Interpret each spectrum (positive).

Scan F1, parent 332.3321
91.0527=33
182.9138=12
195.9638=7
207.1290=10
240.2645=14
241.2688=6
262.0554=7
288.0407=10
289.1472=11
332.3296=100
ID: Ion formula probably C23H42N+. It comes off at 10.2 min.

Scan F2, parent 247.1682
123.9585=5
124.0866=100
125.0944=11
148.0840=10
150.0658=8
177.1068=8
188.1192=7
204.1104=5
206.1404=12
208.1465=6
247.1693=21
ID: Ion formula probably C16H23O2+. This scan alone may not settle the call. Much of the strong signal is not assigned to this ion. It comes off at 10.2 min.

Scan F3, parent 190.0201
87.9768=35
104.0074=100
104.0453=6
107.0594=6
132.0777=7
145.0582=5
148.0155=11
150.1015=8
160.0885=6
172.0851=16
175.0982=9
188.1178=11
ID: No confident formula. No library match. It comes off at 10.2 min.

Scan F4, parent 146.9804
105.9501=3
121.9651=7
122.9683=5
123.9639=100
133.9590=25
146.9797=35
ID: Reads as inorganic or metal-containing ion. It comes off at 10.3 min.

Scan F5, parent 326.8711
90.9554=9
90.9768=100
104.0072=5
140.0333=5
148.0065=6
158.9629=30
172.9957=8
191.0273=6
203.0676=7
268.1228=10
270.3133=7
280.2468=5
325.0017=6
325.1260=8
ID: Reads as inorganic or metal-containing ion. This scan alone may not settle the call. It comes off at 10.2 min.

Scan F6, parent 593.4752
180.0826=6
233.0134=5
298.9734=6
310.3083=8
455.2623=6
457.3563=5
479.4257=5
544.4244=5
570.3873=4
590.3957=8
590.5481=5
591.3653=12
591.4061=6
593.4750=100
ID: Ion formula probably C36H65O6+. This scan alone may not settle the call. It comes off at 10.2 min.

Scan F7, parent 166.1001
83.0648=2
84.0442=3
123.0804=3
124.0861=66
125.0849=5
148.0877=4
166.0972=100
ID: C8H12N3O+; most likely C8H11N3O as [M+H]+. No structure assigned. It comes off at 10.2 min.
Assigned peaks: 166.0972 C8H12N3O+ precursor | 124.0861 C6H10N3+ (C2H2O lost) | 84.0442 C4H6NO+ (C4H6N2 lost)
Candidates for C8H11N3O [M+H]+, with the chance of each: CC(=O)Nc1ccc(C)c(N)n1 (in silico) (8%) | N-(2,4-diaminophenyl)acetamide, CC(=O)Nc1ccc(N)cc1N (8%) | CC(=O)Nc1nc(N)ccc1C (in silico) (4%) | CC(=O)Nc1cc(C)cc(N)n1 (in silico) (4%) | other (76%)

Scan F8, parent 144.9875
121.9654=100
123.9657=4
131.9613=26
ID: Reads as inorganic or metal-containing ion. It comes off at 10.3 min.

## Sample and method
Sample origin: Homo sapiens
Mass spectrometer: maXis impact HD
Preparation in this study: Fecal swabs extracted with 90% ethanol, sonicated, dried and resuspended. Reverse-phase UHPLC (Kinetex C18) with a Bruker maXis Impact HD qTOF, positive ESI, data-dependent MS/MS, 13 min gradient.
Run details: material: stool (fecal swab); extract: 90% ethanol-water; method: reverse-phase C18 LC-MS, maXis Impact HD qTOF
Dataset: American Gut Phase 1 - Metabolomics
Tags: human, stool, fecal, metabolome
